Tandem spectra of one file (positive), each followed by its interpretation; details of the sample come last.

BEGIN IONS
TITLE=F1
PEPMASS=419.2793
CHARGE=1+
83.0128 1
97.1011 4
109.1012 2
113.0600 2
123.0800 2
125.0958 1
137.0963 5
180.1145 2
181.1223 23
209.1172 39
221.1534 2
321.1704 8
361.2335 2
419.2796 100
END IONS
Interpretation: Likely smenopyrone, CCc1oc(C(C)C(O)C(C)C2=C(C)C(=O)C(C)C(C(C)CC)O2)c(C)c(=O)c1C or a close isomer (C25H38O5, [M+H]+). Class: Prenol lipids. RT 603 s.
Peak formulas, by exact mass: 419.2796: precursor | 321.1704: C18H25O5+ loss of C7H14 | 221.1534: C14H21O2+ loss of C11H18O3 | 209.1172: C12H17O3+ | 181.1223: C11H17O2+ | 137.0963: C9H13O+ | 113.0600: C6H9O2+ | 109.1012: C8H13+ | 97.1011: C7H13+
Structure candidates for C25H38O5 [M+H]+, most likely first: smenopyrone, CCc1oc(C(C)C(O)C(C)C2=C(C)C(=O)C(C)C(C(C)CC)O2)c(C)c(=O)c1C, p=0.39 | not listed, p=0.61

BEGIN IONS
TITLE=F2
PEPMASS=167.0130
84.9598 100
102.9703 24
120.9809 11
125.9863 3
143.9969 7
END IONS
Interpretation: Likely inorganic or metal-containing ion. RT 463 s.

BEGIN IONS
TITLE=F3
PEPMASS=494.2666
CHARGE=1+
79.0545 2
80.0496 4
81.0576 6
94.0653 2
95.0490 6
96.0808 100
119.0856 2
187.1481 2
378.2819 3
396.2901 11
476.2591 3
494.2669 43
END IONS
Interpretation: Neutral losses: H3PO4 to 396.2901. Formula candidates: C26H41NO6P+, score 0.88. The first would be C26H40NO6P as [M+H]+. Under C26H41NO6P+: assigned ions: 396.2901 C26H38NO2+, 96.0808 C6H10N+, 95.0490 C6H7O+. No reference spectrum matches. RT 464 s.

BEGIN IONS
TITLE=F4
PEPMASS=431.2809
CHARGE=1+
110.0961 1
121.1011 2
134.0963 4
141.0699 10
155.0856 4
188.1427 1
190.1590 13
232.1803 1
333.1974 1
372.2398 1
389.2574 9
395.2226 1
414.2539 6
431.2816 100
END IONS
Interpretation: Ion C27H35N4O+, likely [M+H]+ of C27H34N4O; structure open. Class: Naphthalenes. RT 482 s.
Peak formulas, by exact mass: 431.2816: precursor | 414.2539: C27H32N3O+ loss of NH3 | 389.2574: C26H33N2O+ loss of CH2N2 | 333.1974: C22H25N2O+ loss of C5H10N2 | 232.1803: C14H22N3+ loss of C13H13NO | 190.1590: C13H20N+ | 188.1427: C13H18N+ | 155.0856: C12H11+ | 141.0699: C11H9+ | 134.0963: C9H12N+ | 121.1011: C9H13+ | 110.0961: C7H12N+

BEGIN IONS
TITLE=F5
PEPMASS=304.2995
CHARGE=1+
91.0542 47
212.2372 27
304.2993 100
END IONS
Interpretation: [M]+ of C21H38N: Benzododecinium, CCCCCCCCCCCC[N+](C)(C)Cc1ccccc1, or an isomer much like it. Class: Benzene and substituted derivatives. RT 602 s.
Peak formulas, by exact mass: 304.2993: precursor | 212.2372: C14H30N+ loss of C7H8 | 91.0542: C7H7+
Structure candidates for C21H38N [M]+, most likely first: Benzododecinium, CCCCCCCCCCCC[N+](C)(C)Cc1ccccc1, p=0.97 | not listed, p=0.03

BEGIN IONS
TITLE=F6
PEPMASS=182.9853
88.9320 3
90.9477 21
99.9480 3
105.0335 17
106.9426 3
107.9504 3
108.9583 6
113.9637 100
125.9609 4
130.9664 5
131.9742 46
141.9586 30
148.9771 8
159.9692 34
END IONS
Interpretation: Probably not a sample metabolite as such: iron adduct ion, FeC5H7N2O2+. RT 575 s.

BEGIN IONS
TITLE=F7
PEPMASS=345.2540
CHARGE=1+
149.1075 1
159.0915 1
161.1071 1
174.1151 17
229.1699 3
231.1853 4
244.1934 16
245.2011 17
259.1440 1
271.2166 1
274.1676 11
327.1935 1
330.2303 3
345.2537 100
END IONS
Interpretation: Ion C21H33N2O2+, likely [M+H]+ of C21H32N2O2; structure open. RT 505 s.
Peak formulas, by exact mass: 345.2537: precursor | 330.2303: C20H30N2O2+• | 274.1676: C16H22N2O2+• | 271.2166: C18H27N2+ loss of C3H6O2 | 259.1440: C15H19N2O2+ loss of C6H14 | 245.2011: C16H25N2+ loss of C5H8O2 | 244.1934: C16H24N2+• | 231.1853: C15H23N2+ loss of C6H10O2 | 229.1699: C15H21N2+ loss of C6H12O2 | 174.1151: C11H14N2+• | 161.1071: C10H13N2+ loss of C11H20O2 | 149.1075: C9H13N2+ loss of C12H20O2

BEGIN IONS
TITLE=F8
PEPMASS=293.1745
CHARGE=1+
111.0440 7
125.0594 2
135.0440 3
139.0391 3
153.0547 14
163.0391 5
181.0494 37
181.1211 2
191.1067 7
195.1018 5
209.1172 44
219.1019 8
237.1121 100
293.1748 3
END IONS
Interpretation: Ion C17H25O4+, likely [M+H]+ of C17H24O4; structure open. RT 604 s.
Peak formulas, by exact mass: 293.1748: precursor | 237.1121: C13H17O4+ loss of C4H8 | 219.1019: C13H15O3+ loss of C4H10O | 209.1172: C12H17O3+ loss of C5H8O | 195.1018: C11H15O3+ loss of C6H10O | 191.1067: C12H15O2+ loss of C5H10O2 | 181.0494: C9H9O4+ loss of C8H16 | 163.0391: C9H7O3+ loss of C8H18O | 153.0547: C8H9O3+ loss of C9H16O | 111.0440: C6H7O2+ loss of C11H18O2

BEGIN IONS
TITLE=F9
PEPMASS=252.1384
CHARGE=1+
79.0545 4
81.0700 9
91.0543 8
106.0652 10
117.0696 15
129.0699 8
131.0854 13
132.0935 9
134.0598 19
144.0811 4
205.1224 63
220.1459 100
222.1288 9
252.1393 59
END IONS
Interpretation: Fragments with one fitting formula: 131.0854 C10H11+, 129.0699 C10H9+, 117.0696 C9H9+, 106.0652 C7H8N+, 91.0543 C7H7+, 81.0700 C6H9+. No confident formula. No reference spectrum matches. RT 598 s.

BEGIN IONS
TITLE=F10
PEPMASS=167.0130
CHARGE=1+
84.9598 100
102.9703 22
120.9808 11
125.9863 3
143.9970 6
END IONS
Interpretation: Likely inorganic or metal-containing ion. RT 491 s.

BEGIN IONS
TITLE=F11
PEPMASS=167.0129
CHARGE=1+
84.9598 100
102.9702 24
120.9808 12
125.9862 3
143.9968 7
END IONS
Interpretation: Likely inorganic or metal-containing ion. RT 521 s.

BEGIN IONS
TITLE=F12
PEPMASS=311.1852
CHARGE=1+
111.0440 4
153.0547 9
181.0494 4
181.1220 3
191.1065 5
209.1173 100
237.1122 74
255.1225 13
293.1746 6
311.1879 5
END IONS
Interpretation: Ion C17H27O5+, likely [M+H]+ of C17H26O5; structure open. RT 554 s.
Peak formulas, by exact mass: 311.1879: precursor | 293.1746: C17H25O4+ loss of H2O | 255.1225: C13H19O5+ loss of C4H8 | 237.1122: C13H17O4+ loss of C4H10O | 209.1173: C12H17O3+ loss of C5H10O2 | 191.1065: C12H15O2+ loss of C5H12O3 | 181.0494: C9H9O4+ loss of C8H18O | 153.0547: C8H9O3+ loss of C9H18O2

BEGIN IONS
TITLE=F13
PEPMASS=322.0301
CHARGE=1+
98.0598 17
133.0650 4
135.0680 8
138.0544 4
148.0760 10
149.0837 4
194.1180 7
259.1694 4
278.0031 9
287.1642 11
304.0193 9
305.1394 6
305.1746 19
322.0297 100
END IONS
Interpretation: Neutral losses: H2O to 304.0193. Fragments with one fitting formula: 98.0598 C5H8NO+. No confident formula. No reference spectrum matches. RT 457 s.

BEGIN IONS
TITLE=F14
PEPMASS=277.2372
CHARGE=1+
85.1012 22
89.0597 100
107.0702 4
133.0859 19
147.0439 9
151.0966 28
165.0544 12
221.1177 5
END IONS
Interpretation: [M+H]+ of C15H32O4; best candidate, uncertain: 2-[2-(2-nonoxyethoxy)ethoxy]ethanol, CCCCCCCCCOCCOCCOCCO. Class: Organooxygen compounds. RT 601 s.
Peak formulas, by exact mass: 151.0966: C6H15O4+ loss of C9H18 | 107.0702: C4H11O3+ loss of C11H22O | 85.1012: C6H13+ loss of C9H20O4
Structure candidates for C15H32O4 [M+H]+, most likely first: 2-[2-(2-nonoxyethoxy)ethoxy]ethanol, CCCCCCCCCOCCOCCOCCO, p=0.62 | not listed, p=0.38

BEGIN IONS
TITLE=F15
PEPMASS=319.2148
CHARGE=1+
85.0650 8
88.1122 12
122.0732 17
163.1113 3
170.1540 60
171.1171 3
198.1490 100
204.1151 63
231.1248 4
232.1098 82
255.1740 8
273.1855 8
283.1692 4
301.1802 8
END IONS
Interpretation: Fragments with one fitting formula: 170.1540 C10H20NO+, 88.1122 C5H14N+, 85.0650 C5H9O+. No confident formula. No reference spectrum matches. RT 484 s.

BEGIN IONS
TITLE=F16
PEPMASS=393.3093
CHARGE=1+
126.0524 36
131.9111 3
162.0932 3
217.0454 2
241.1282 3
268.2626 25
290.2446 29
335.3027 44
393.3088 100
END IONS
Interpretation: Likely Myristamidopropyl betaine, CCCCCCCCCCCCCC(=O)NCCC[N+](C)(C)CC(=O)[O-] or a close isomer (C21H42N2O3, [M+Na]+). Class: Carboxylic acids and derivatives. RT 577 s.
Peak formulas, by exact mass: 393.3088: precursor | 335.3027: C19H40N2NaO+ loss of C2H2O2 | 290.2446: C17H33NNaO+ loss of C4H9NO2 | 268.2626: C17H34NO+ loss of C4H8NNaO2 | 126.0524: C4H9NNaO2+
Structure candidates for C21H42N2O3 [M+Na]+, most likely first: Myristamidopropyl betaine, CCCCCCCCCCCCCC(=O)NCCC[N+](C)(C)CC(=O)[O-], p=0.74 | not listed, p=0.26

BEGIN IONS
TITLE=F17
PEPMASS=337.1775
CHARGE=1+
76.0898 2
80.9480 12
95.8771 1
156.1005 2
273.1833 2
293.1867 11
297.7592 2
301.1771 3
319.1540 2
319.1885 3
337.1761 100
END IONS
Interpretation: Composition C20H26NaO3+; not identified further. This ion alone may not settle the call. RT 548 s.

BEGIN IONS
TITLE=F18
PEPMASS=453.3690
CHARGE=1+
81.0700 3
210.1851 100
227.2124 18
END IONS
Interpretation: Best ion formula, uncertain: C26H49N2O4+. RT 593 s.
Peak formulas, by exact mass: 227.2124: C13H27N2O+ | 210.1851: C13H24NO+
Structure candidates for C26H48N2O4 [M+H]+, most likely first: CCCCC(CC)COC(=O)C(C)(CC)CC(C)(CC(C)N1CCCC1=O)C(=O)NCC, p=0.18 | CCC1CC(=O)C(C)(C)C(=O)C(C)CC(C)(OC)CC(C)CNC(C)C2NC(C)OC12C, p=0.05 | CCCCC(CC(=O)N1C(C(C)(C)C)COC1(C)C)C(=O)N1C(C(C)(C)C)COC1(C)C, p=0.04 | CCCCC(CC)COC(=O)C(C)(CC)CC(C)(CC(C)N1CCCC1=O)C(=O)N(C)C, p=0.04 | not listed, p=0.69

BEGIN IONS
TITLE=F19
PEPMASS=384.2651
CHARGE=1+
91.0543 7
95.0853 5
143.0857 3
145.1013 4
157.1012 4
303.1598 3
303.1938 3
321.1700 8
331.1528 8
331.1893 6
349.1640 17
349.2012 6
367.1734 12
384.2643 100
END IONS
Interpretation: Fragments with one fitting formula: 157.1012 C12H13+, 145.1013 C11H13+, 143.0857 C11H11+, 95.0853 C7H11+, 91.0543 C7H7+. Commonly read as 91.0543 (benzyl or tropylium), though other structures fit. No confident formula. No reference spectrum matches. RT 459 s.

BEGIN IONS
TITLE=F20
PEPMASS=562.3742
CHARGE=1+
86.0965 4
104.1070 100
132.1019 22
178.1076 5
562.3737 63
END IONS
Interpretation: [M+H]+ of C32H51NO7; a weak lead is LDGCC 22:6, CCC=CCC=CCC=CCC=CCC=CCC=CCCC(=O)OCC(O)COC(OCC[N+](C)(C)C)C(=O)[O-] or something close to it. Class: Glycerolipids. RT 600 s.
Peak formulas, by exact mass: 562.3737: precursor | 178.1076: C7H16NO4+ | 132.1019: C6H14NO2+ | 104.1070: C5H14NO+
Structure candidates for C32H51NO7 [M+H]+, most likely first: LDGCC 22:6, CCC=CCC=CCC=CCC=CCC=CCC=CCCC(=O)OCC(O)COC(OCC[N+](C)(C)C)C(=O)[O-], p=0.67 | CCC=CCC=CCC=CCC=CCC=CCC=CCCC(=O)OC(CO)COC(OCC[N+](C)(C)C)C(=O)[O-] (in silico), p=0.03 | not listed, p=0.30

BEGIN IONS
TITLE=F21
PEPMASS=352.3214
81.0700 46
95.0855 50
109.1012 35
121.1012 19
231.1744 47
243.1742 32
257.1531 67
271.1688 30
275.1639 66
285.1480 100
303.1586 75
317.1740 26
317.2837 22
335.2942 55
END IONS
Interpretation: Ion C22H42NO2+, likely [M+NH4]+ of C22H38O2; structure open. Some main peaks are unassigned, so the spectrum may be mixed. RT 592 s.

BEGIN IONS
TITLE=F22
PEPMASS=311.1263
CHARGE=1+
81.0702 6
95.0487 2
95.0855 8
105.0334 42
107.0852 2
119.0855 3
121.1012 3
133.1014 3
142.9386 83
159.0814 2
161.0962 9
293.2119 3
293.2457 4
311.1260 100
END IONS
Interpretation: Fragments with one fitting formula: 95.0855 C7H11+, 81.0702 C6H9+. No confident formula. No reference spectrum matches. RT 597 s.

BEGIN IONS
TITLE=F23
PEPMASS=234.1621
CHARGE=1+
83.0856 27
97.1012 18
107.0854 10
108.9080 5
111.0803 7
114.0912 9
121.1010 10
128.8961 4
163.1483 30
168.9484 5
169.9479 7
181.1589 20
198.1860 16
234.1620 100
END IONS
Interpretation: Best ion formula, uncertain: C12H25ClNO+. RT 589 s.
Peak formulas, by exact mass: 234.1620: precursor | 198.1860: C12H24NO+ loss of HCl | 121.1010: C9H13+ loss of C3H12ClNO | 114.0912: C6H12NO+ loss of C6H13Cl | 111.0803: C7H11O+ loss of C5H14ClN | 107.0854: C8H11+ loss of C4H14ClNO | 97.1012: C7H13+ loss of C5H12ClNO | 83.0856: C6H11+ loss of C6H14ClNO

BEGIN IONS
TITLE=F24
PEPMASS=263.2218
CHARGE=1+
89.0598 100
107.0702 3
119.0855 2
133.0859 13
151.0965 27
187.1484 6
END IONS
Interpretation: Likely 2-[2-(2-octoxyethoxy)ethoxy]ethanol, CCCCCCCCOCCOCCOCCO (C14H30O4, [M+H]+). Class: Organooxygen compounds. RT 573 s.
Peak formulas, by exact mass: 151.0965: C6H15O4+ (piece *OCCOCCOCCO)
Structure candidates for C14H30O4 [M+H]+, most likely first: 2-[2-(2-octoxyethoxy)ethoxy]ethanol, CCCCCCCCOCCOCCOCCO, p=0.77 | 2-[2-[2-(2-ethylhexoxy)ethoxy]ethoxy]ethanol, CCCCC(CC)COCCOCCOCCO, p=0.03 | not listed, p=0.20

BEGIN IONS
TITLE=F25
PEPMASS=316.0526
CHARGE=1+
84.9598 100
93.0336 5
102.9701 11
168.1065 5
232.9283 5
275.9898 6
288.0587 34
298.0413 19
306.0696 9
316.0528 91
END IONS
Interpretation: Neutral losses: H2O to 298.0413, CO to 288.0587. No confident formula. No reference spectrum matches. RT 507 s.

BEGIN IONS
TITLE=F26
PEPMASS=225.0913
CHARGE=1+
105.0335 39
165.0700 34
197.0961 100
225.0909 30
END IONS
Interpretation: [M+H-H2O]+ of C15H14O3; best candidate, uncertain: methyl 2-hydroxy-2,2-diphenylacetate, COC(=O)C(O)(c1ccccc1)c1ccccc1. RT 588 s.
Peak formulas, by exact mass: 225.0909: precursor | 197.0961: C14H13O+ loss of CO | 165.0700: C13H9+ loss of C2H4O2 | 105.0335: C7H5O+ loss of C8H8O
Structure candidates for C15H14O3 [M+H-H2O]+, most likely first: methyl 2-hydroxy-2,2-diphenylacetate, COC(=O)C(O)(c1ccccc1)c1ccccc1, p=0.69 | not listed, p=0.31

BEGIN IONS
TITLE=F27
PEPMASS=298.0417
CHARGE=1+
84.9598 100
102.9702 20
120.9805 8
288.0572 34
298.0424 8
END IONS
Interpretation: Likely inorganic or metal-containing ion. RT 507 s.

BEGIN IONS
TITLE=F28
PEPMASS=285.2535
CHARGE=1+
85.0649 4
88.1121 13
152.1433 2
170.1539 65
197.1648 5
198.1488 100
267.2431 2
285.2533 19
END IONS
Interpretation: [M+H]+ of C16H32N2O2; best candidate, uncertain: N,N'-dipentylhexanediamide, CCCCCNC(=O)CCCCC(=O)NCCCCC. Class: Fatty Acyls. RT 487 s.
Peak formulas, by exact mass: 285.2533: precursor | 198.1488: C11H20NO2+ loss of C5H13N | 197.1648: C11H21N2O+ loss of C5H12O | 170.1539: C10H20NO+ loss of C6H13NO | 88.1121: C5H14N+ loss of C11H19NO2
Structure candidates for C16H32N2O2 [M+H]+, most likely first: N,N'-dipentylhexanediamide, CCCCCNC(=O)CCCCC(=O)NCCCCC, p=0.59 | N,N'-bis(3-methylbutyl)hexanediamide, CC(C)CCNC(=O)CCCCC(=O)NCCC(C)C, p=0.06 | not listed, p=0.35

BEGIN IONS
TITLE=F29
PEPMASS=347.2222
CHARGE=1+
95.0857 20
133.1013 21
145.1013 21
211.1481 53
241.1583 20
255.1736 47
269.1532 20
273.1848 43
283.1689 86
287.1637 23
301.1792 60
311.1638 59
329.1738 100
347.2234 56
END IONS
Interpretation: Ion C21H31O4+, likely [M+H]+ of C21H30O4; structure open. RT 445 s.
Peak formulas, by exact mass: 347.2234: precursor | 301.1792: C19H25O3+ loss of C2H6O | 287.1637: C18H23O3+ loss of C3H8O | 283.1689: C19H23O2+ loss of C2H8O2 | 273.1848: C18H25O2+ loss of C3H6O2 | 269.1532: C18H21O2+ loss of C3H10O2 | 255.1736: C18H23O+ loss of C3H8O3 | 241.1583: C17H21O+ loss of C4H10O3 | 211.1481: C16H19+ loss of C5H12O4 | 145.1013: C11H13+ | 133.1013: C10H13+ | 95.0857: C7H11+

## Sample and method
Source given for the study: environmental samples
Acquired on: Q Exactive
Extract: solid phase extraction (PPL), methanol
Method: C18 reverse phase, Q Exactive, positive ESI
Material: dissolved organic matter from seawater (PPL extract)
Title: Lab ETNP 2017 and 2018
Accession: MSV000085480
